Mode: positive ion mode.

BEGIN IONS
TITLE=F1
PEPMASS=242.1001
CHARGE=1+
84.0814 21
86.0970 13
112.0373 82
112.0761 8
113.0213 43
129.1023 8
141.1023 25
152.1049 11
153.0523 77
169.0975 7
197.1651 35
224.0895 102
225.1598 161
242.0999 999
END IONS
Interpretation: Composition C9H17NNaO5+; not identified further. tR 70 s.
Peak formulas, by exact mass: 84.0814 = C5H10N+; 86.0970 = C5H12N+; 112.0373 = C3H7NNaO2+; 112.0761 = C6H10NO+; 113.0213 = C3H6NaO3+; 152.1049 = C7H15NNaO+ (loss of C2H2O4); 153.0523 = C6H10NaO3+ (loss of C3H7NO2); 224.0895 = C9H15NNaO4+ (loss of H2O); 242.0999 = C9H17NNaO5+ precursor

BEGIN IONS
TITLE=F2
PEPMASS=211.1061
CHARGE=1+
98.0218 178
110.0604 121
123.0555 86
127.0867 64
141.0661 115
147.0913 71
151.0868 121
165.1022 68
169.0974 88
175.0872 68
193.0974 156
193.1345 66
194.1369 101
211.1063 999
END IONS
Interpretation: Ion C8H16N2NaO3+, likely [M+Na]+ of C8H16N2O3; structure open. Another ion of the same compound would help confirm this. tR 70 s.
Peak formulas, by exact mass: 98.0218 = C2H5NNaO2+; 110.0604 = C6H8NO+; 123.0555 = C6H7N2O+ (loss of C2H9NaO2); 127.0867 = C6H11N2O+ (loss of C2H5NaO2); 141.0661 = C6H9N2O2+ (loss of C2H7NaO); 151.0868 = C8H11N2O+ (loss of H5NaO2); 169.0974 = C8H13N2O2+ (loss of H3NaO); 211.1063 = C8H16N2NaO3+ precursor

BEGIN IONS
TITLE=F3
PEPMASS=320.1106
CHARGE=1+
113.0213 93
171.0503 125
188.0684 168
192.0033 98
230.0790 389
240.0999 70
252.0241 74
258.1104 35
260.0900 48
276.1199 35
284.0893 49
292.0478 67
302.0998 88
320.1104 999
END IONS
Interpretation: Tentatively O=C(O)C(Cc1ccccc1)NCC(=O)C(O)C(O)CO (C14H19NO6, [M+Na]+). Class: Carboxylic acids and derivatives. tR 71 s.
Candidates for C14H19NO6 [M+Na]+, with the chance of each: 68% O=C(O)C(Cc1ccccc1)NCC(=O)C(O)C(O)CO; 3% O=C(O)C(Cc1ccccc1)NC1OC(CO)C(O)C1O; 3% O=C(O)C(Cc1ccccc1)NCC1(O)OCC(O)C1O; 26% not listed
Peak formulas, by exact mass: 113.0213 = C3H6NaO3+; 188.0684 = C9H11NNaO2+; 192.0033 = C7H5NaO5+•; 230.0790 = C11H13NNaO3+ (loss of C3H6O3); 240.0999 = C13H15NNaO2+ (loss of CH4O4); 258.1104 = C13H17NNaO3+ (loss of CH2O3); 260.0900 = C12H15NNaO4+ (loss of C2H4O2); 276.1199 = C13H19NNaO4+ (loss of CO2); 302.0998 = C14H17NNaO5+ (loss of H2O); 320.1104 = C14H19NNaO6+ precursor

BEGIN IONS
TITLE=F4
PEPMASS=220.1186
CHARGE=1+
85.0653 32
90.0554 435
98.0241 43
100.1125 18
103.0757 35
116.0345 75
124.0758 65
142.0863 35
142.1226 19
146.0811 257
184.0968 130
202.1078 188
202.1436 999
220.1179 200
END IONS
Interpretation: [M+H]+ of C9H17NO5, probably pantothenic acid, CC(C)(CO)C(O)C(=O)NCCC(=O)O. tR 72 s.
Candidates for C9H17NO5 [M+H]+, with the chance of each: 85% pantothenic acid, CC(C)(CO)C(O)C(=O)NCCC(=O)O; 15% not listed
Peak formulas, by exact mass: 90.0554 = C3H8NO2+; 98.0241 = C4H4NO2+; 116.0345 = C4H6NO3+ (*C(=O)NCCC(=O)O); 124.0758 = C7H10NO+ (loss of C2H8O4); 146.0811 = C6H12NO3+ (*NC(=O)C(O)C(C)(C)CO); 184.0968 = C9H14NO3+ (loss of 2 H2O); 202.1078 = C9H16NO4+ (loss of H2O); 220.1179 = C9H18NO5+ precursor

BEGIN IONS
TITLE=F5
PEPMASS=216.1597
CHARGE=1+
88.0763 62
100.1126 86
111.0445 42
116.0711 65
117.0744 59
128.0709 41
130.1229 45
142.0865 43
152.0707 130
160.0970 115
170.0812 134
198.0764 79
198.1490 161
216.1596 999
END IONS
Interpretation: Ion C11H22NO3+, likely [M+H]+ of C11H21NO3; structure open. tR 73 s.
Peak formulas, by exact mass: 88.0763 = C4H10NO+; 100.1126 = C6H14N+; 111.0445 = C6H7O2+; 116.0711 = C5H10NO2+; 128.0709 = C6H10NO2+ (loss of C5H12O); 130.1229 = C7H16NO+ (loss of C4H6O2); 142.0865 = C7H12NO2+ (loss of C4H10O); 160.0970 = C7H14NO3+ (loss of C4H8); 198.1490 = C11H20NO2+ (loss of H2O); 216.1596 = C11H22NO3+ precursor

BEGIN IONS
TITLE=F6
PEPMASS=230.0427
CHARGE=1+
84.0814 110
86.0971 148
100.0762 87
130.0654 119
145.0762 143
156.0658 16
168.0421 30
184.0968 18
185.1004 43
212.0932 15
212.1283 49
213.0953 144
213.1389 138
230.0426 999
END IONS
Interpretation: Ion formula probably C10H9NNaO4+. Another ion of the same compound would help confirm this. tR 73 s.

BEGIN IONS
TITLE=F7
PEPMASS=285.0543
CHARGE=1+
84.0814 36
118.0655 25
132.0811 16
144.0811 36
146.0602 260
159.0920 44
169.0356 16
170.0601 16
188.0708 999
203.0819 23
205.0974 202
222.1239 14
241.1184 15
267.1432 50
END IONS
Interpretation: [M+H]+ of C11H12N2O5S, probably 3-(1H-indol-3-yl)-2-(sulfoamino)propanoic acid, O=C(O)C(Cc1c[nH]c2ccccc12)NS(=O)(=O)O. tR 74 s.
Candidates for C11H12N2O5S [M+H]+, with the chance of each: 74% 3-(1H-indol-3-yl)-2-(sulfoamino)propanoic acid, O=C(O)C(Cc1c[nH]c2ccccc12)NS(=O)(=O)O; 26% not listed
Peak formulas, by exact mass: 146.0602 = C9H8NO+; 159.0920 = C10H11N2+ tryptophan immonium; 188.0708 = C11H10NO2+ (*C(Cc1c[nH]c2ccccc12)C(=O)O); 205.0974 = C11H13N2O2+ (*NC(Cc1c[nH]c2ccccc12)C(=O)O)

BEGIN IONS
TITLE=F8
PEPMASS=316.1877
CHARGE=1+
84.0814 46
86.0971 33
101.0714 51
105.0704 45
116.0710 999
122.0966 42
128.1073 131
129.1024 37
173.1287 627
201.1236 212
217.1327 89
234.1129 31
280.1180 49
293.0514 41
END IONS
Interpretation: Tentatively Val-Thr-Pro, CC(C)C(N)C(=O)NC(C(=O)N1CCCC1C(=O)O)C(C)O or a related isomer (C14H25N3O5, [M+H]+). Class: Carboxylic acids and derivatives. tR 75 s.
Candidates for C14H25N3O5 [M+H]+, with the chance of each: 29% Thr-Val-Pro, CC(C)C(NC(=O)C(N)C(C)O)C(=O)N1CCCC1C(=O)O; 5% Val-Thr-Pro, CC(C)C(N)C(=O)NC(C(=O)N1CCCC1C(=O)O)C(C)O; 4% Leu-Ser-Pro, CC(C)CC(N)C(=O)NC(CO)C(=O)N1CCCC1C(=O)O; 4% Ser-Leu-Pro, CC(C)CC(NC(=O)C(N)CO)C(=O)N1CCCC1C(=O)O; 58% not listed
Peak formulas, by exact mass: 84.0814 = C5H10N+; 101.0714 = C4H9N2O+; 105.0704 = C8H9+; 116.0710 = C5H10NO2+; 122.0966 = C8H12N+; 128.1073 = C7H14NO+; 173.1287 = C8H17N2O2+; 201.1236 = C9H17N2O3+

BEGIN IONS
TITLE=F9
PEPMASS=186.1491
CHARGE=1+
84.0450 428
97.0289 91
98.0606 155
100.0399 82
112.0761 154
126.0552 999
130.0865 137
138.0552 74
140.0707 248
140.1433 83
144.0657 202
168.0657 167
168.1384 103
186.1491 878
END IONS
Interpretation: Ion C10H20NO2+, likely [M+H]+ of C10H19NO2; structure open. tR 75 s.

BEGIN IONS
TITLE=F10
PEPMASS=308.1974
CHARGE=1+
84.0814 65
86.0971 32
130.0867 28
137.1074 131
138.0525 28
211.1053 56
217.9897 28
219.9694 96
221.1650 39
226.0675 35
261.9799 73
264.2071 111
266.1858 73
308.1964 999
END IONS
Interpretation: Ion C16H26N3O3+, likely [M+H]+ of C16H25N3O3; structure open. Class: Carboxylic acids and derivatives. tR 76 s.
Candidates for C16H25N3O3 [M+H]+, with the chance of each: 14% CC(=O)NC(CCCCNCCCc1cccnc1)C(=O)O (in silico); 86% not listed
Peak formulas, by exact mass: 84.0814 = C5H10N+; 86.0971 = C5H12N+; 130.0867 = C6H12NO2+; 137.1074 = C8H13N2+; 221.1650 = C13H21N2O+ (loss of C3H5NO2); 264.2071 = C15H26N3O+ (loss of CO2); 266.1858 = C14H24N3O2+ (loss of C2H2O); 308.1964 = C16H26N3O3+ precursor

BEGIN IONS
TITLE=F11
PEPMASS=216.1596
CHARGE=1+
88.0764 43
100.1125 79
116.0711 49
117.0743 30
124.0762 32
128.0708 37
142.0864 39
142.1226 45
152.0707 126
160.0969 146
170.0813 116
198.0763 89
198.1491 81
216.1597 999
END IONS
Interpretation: Ion C11H22NO3+, likely [M+H]+ of C11H21NO3; structure open. tR 79 s.
Peak formulas, by exact mass: 88.0764 = C4H10NO+; 100.1125 = C6H14N+; 116.0711 = C5H10NO2+; 128.0708 = C6H10NO2+ (loss of C5H12O); 142.0864 = C7H12NO2+ (loss of C4H10O); 142.1226 = C8H16NO+ (loss of C3H6O2); 160.0969 = C7H14NO3+ (loss of C4H8); 198.1491 = C11H20NO2+ (loss of H2O); 216.1597 = C11H22NO3+ precursor

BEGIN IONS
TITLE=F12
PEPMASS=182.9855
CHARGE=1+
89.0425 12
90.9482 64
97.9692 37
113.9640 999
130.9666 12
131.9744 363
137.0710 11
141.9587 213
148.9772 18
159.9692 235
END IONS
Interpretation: Likely inorganic or metal-containing ion. tR 79 s.

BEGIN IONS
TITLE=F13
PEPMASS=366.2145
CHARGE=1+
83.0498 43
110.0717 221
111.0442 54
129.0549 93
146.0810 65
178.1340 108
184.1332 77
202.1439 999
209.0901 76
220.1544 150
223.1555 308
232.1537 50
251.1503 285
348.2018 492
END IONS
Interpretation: By mass alone: 146.0810 C6H12NO3+, 129.0549 C6H9O3+, 111.0442 C6H7O2+. No confident formula. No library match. tR 80 s.

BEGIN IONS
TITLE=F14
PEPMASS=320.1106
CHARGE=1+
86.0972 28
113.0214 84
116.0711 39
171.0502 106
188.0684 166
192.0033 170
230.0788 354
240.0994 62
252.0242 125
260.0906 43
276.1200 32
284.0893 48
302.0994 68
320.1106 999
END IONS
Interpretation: Tentatively O=C(O)C(Cc1ccccc1)NCC(=O)C(O)C(O)CO (C14H19NO6, [M+Na]+). Class: Carboxylic acids and derivatives. tR 81 s.
Candidates for C14H19NO6 [M+Na]+, with the chance of each: 66% O=C(O)C(Cc1ccccc1)NCC(=O)C(O)C(O)CO; 3% O=C(O)C(Cc1ccccc1)NC1OC(CO)C(O)C1O; 3% O=C(O)C(Cc1ccccc1)NCC1(O)OCC(O)C1O; 28% not listed
Peak formulas, by exact mass: 86.0972 = C5H12N+; 113.0214 = C3H6NaO3+; 116.0711 = C5H10NO2+; 188.0684 = C9H11NNaO2+; 192.0033 = C7H5NaO5+•; 230.0788 = C11H13NNaO3+ (loss of C3H6O3); 240.0994 = C13H15NNaO2+ (loss of CH4O4); 260.0906 = C12H15NNaO4+ (loss of C2H4O2); 276.1200 = C13H19NNaO4+ (loss of CO2); 302.0994 = C14H17NNaO5+ (loss of H2O); 320.1106 = C14H19NNaO6+ precursor

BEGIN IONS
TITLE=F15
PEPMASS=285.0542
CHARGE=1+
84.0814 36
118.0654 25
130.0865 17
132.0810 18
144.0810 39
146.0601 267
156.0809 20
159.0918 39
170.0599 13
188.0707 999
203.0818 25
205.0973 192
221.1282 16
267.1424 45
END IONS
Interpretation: [M+H]+ of C11H12N2O5S, probably 3-(1H-indol-3-yl)-2-(sulfoamino)propanoic acid, O=C(O)C(Cc1c[nH]c2ccccc12)NS(=O)(=O)O. tR 82 s.
Candidates for C11H12N2O5S [M+H]+, with the chance of each: 74% 3-(1H-indol-3-yl)-2-(sulfoamino)propanoic acid, O=C(O)C(Cc1c[nH]c2ccccc12)NS(=O)(=O)O; 26% not listed
Peak formulas, by exact mass: 146.0601 = C9H8NO+; 188.0707 = C11H10NO2+ (*C(Cc1c[nH]c2ccccc12)C(=O)O); 205.0973 = C11H13N2O2+ (*NC(Cc1c[nH]c2ccccc12)C(=O)O)

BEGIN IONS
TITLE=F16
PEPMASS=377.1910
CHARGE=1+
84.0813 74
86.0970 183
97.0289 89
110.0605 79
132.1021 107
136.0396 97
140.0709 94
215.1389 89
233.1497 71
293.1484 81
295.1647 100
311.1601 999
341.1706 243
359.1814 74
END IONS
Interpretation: Ion formula probably C16H29N2O8+. Class: Carboxylic acids and derivatives. tR 84 s.
Peak formulas, by exact mass: 84.0813 = C5H10N+; 86.0970 = C5H12N+; 97.0289 = C5H5O2+; 110.0605 = C6H8NO+; 132.1021 = C6H14NO2+; 136.0396 = C7H6NO2+; 140.0709 = C7H10NO2+; 215.1389 = C10H19N2O3+; 233.1497 = C10H21N2O4+; 295.1647 = C15H23N2O4+ (loss of CH6O4); 311.1601 = C15H23N2O5+ (loss of CH6O3); 341.1706 = C16H25N2O6+ (loss of 2 H2O); 359.1814 = C16H27N2O7+ (loss of H2O)

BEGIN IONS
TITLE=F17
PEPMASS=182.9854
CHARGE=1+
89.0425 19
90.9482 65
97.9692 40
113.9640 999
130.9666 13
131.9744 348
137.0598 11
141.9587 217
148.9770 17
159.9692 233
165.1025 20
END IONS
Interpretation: Likely inorganic or metal-containing ion. tR 85 s.

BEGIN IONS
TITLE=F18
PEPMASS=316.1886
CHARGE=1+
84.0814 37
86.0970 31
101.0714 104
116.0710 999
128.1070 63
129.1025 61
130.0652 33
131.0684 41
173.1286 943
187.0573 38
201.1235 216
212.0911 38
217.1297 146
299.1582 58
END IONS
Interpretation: Tentatively Val-Thr-Pro, CC(C)C(N)C(=O)NC(C(=O)N1CCCC1C(=O)O)C(C)O or a related isomer (C14H25N3O5, [M+H]+). Class: Carboxylic acids and derivatives. tR 85 s.
Candidates for C14H25N3O5 [M+H]+, with the chance of each: 29% Thr-Val-Pro, CC(C)C(NC(=O)C(N)C(C)O)C(=O)N1CCCC1C(=O)O; 5% Val-Thr-Pro, CC(C)C(N)C(=O)NC(C(=O)N1CCCC1C(=O)O)C(C)O; 4% Leu-Ser-Pro, CC(C)CC(N)C(=O)NC(CO)C(=O)N1CCCC1C(=O)O; 4% Ser-Leu-Pro, CC(C)CC(NC(=O)C(N)CO)C(=O)N1CCCC1C(=O)O; 58% not listed
Peak formulas, by exact mass: 101.0714 = C4H9N2O+; 116.0710 = C5H10NO2+; 128.1070 = C7H14NO+; 129.1025 = C6H13N2O+; 173.1286 = C8H17N2O2+; 201.1235 = C9H17N2O3+

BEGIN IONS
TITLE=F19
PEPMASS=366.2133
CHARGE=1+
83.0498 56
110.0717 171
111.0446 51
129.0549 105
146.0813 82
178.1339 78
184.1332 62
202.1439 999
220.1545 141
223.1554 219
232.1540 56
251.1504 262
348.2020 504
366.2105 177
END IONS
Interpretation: By mass alone: 146.0813 C6H12NO3+, 129.0549 C6H9O3+, 111.0446 C6H7O2+, 83.0498 C5H7O+. Tentative formulas, best first: C16H32NO8+, score 0.48. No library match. tR 86 s.

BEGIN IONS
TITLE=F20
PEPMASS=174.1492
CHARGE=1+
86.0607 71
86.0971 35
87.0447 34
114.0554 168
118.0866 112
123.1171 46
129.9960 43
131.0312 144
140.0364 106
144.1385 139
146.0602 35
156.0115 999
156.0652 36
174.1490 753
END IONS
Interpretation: Ion C9H20NO2+, likely [M+H]+ of C9H19NO2; structure open. tR 86 s.

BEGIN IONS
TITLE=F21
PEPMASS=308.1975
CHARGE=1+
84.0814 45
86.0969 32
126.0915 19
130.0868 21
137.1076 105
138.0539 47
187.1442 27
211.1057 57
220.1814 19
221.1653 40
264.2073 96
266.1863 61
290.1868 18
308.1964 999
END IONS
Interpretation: Ion C16H26N3O3+, likely [M+H]+ of C16H25N3O3; structure open. Class: Carboxylic acids and derivatives. tR 90 s.
Candidates for C16H25N3O3 [M+H]+, with the chance of each: 15% CC(=O)NC(CCCCNCCCc1cccnc1)C(=O)O (in silico); 3% CC(=O)NC(CCCCN=c1cc(C)n(C)c(C)c1)C(=O)O (in silico); 82% not listed
Peak formulas, by exact mass: 84.0814 = C5H10N+; 86.0969 = C5H12N+; 126.0915 = C7H12NO+; 130.0868 = C6H12NO2+; 137.1076 = C8H13N2+; 187.1442 = C9H19N2O2+; 220.1814 = C13H22N3+ (loss of C3H4O3); 221.1653 = C13H21N2O+ (loss of C3H5NO2); 264.2073 = C15H26N3O+ (loss of CO2); 266.1863 = C14H24N3O2+ (loss of C2H2O); 290.1868 = C16H24N3O2+ (loss of H2O); 308.1964 = C16H26N3O3+ precursor

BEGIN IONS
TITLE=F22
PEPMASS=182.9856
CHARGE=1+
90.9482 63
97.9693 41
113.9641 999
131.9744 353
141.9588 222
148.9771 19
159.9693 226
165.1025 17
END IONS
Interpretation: Likely inorganic or metal-containing ion. tR 91 s.

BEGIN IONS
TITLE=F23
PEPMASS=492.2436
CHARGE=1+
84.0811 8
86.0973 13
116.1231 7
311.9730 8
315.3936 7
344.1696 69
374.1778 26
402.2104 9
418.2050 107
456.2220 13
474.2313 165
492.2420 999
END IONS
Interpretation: By mass alone: 86.0973 C5H12N+. Tentative formulas, best first: C26H38NO6S+, score 0.17. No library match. tR 92 s.

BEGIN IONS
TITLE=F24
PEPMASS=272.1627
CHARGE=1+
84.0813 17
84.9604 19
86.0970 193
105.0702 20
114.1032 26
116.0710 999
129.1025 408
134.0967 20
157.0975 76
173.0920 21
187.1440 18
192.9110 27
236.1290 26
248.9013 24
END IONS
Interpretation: By mass alone: 157.0975 C7H13N2O2+, 129.1025 C6H13N2O+, 116.0710 C5H10NO2+, 86.0970 C5H12N+. Commonly read as 86.0970 (leucine or isoleucine immonium), though other structures fit. No confident formula. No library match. tR 92 s.

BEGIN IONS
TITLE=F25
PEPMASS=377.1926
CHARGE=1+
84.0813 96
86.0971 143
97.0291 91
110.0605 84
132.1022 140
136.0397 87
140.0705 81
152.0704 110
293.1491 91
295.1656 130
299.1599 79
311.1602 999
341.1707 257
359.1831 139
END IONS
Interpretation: Ion formula probably C16H29N2O8+. Class: Carboxylic acids and derivatives. tR 92 s.
Peak formulas, by exact mass: 84.0813 = C5H10N+; 86.0971 = C5H12N+; 97.0291 = C5H5O2+; 110.0605 = C6H8NO+; 132.1022 = C6H14NO2+; 136.0397 = C7H6NO2+; 140.0705 = C7H10NO2+; 152.0704 = C8H10NO2+; 293.1491 = C15H21N2O4+ (loss of CH8O4); 295.1656 = C15H23N2O4+ (loss of CH6O4); 299.1599 = C14H23N2O5+ (loss of C2H6O3); 311.1602 = C15H23N2O5+ (loss of CH6O3); 341.1707 = C16H25N2O6+ (loss of 2 H2O); 359.1831 = C16H27N2O7+ (loss of H2O)

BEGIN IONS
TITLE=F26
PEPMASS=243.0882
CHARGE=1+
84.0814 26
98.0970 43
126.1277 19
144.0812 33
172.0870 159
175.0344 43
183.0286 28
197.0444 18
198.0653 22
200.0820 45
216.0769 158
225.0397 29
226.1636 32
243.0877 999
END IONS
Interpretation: Tentatively lumichrome, Cc1cc2nc3[nH]c(=O)[nH]c(=O)c3nc2cc1C (C12H10N4O2, [M+H]+). Class: Pteridines and derivatives. tR 95 s.
Candidates for C12H10N4O2 [M+H]+, with the chance of each: 56% lumichrome, Cc1cc2nc3[nH]c(=O)[nH]c(=O)c3nc2cc1C; 4% 3-ethyl-2-methylimidazo[4,5-g]quinoxaline-4,9-dione, CCn1c(C)nc2c1C(=O)c1nccnc1C2=O; 3% 7,9-dimethyl-1H-benzo[g]pteridine-2,4-dione, Cc1cc(C)c2nc3[nH]c(=O)[nH]c(=O)c3nc2c1; 37% not listed
Peak formulas, by exact mass: 144.0812 = C10H10N+ (loss of C2HN3O2); 172.0870 = C10H10N3+ (loss of C2HNO2); 200.0820 = C11H10N3O+ (loss of HNCO); 216.0769 = C11H10N3O2+ (loss of HCN); 243.0877 = C12H11N4O2+ precursor

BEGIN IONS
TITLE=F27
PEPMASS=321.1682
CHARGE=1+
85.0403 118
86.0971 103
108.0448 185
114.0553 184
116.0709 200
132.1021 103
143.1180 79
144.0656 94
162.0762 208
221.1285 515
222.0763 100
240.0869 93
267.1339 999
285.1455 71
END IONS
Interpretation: By mass alone: 144.0656 C6H10NO3+, 143.1180 C7H15N2O+, 132.1021 C6H14NO2+, 116.0709 C5H10NO2+, 114.0553 C5H8NO2+, 108.0448 C6H6NO+, 86.0971 C5H12N+, 85.0403 C3H5N2O+. Tentative formulas, best first: C14H21N6O3+, score 0.31. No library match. tR 97 s.

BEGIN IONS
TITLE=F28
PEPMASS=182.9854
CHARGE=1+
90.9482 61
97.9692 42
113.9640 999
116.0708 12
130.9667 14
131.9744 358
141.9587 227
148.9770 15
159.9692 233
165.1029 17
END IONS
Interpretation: Likely inorganic or metal-containing ion. tR 97 s.

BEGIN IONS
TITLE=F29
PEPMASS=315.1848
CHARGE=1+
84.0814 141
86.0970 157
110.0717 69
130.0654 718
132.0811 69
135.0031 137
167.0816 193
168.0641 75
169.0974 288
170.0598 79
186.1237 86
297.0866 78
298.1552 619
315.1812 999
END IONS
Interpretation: By mass alone: 169.0974 C8H13N2O2+, 132.0811 C9H10N+, 130.0654 C9H8N+, 110.0717 C5H8N3+, 86.0970 C5H12N+, 84.0814 C5H10N+. Commonly read as 130.0654 (indole methylene), 86.0970 (leucine or isoleucine immonium), 84.0814 (lysine or pipecolate immonium), though other structures fit. No confident formula. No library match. tR 99 s.

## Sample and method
Species: Mus musculus
Acquired on: Q Exactive
Preparation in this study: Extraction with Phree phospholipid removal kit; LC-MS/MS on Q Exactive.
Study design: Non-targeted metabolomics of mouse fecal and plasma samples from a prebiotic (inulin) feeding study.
Material: feces
Treatment: inulin prebiotic
Extract: Phree phospholipid removal kit
Study: Plasma and Fecal Samples
Tags: metabolomics, plasma
